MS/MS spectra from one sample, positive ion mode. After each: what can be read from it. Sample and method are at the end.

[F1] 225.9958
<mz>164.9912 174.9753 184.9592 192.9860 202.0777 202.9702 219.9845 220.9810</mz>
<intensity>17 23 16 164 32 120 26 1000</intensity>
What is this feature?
Likely inorganic or metal-containing ion. Confidence 0.65. Eluted at 0.5 min.

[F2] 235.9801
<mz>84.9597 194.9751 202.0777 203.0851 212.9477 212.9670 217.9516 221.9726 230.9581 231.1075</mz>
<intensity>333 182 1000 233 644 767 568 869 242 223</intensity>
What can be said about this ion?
Likely inorganic or metal-containing ion. Confidence 0.65. Eluted at 0.5 min.

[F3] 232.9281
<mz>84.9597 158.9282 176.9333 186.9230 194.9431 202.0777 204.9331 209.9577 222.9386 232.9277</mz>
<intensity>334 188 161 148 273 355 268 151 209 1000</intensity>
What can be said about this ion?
Likely inorganic or metal-containing ion. Confidence 0.80. Eluted at 0.5 min.

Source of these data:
Listed for the study as a whole: Synechococcus, environmental samples
Acquired on: Orbitrap Exploris 480
Material: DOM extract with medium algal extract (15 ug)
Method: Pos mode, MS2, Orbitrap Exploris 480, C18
Data set: DOM Interlab Ring Trial LCMS - Lab 26
Repository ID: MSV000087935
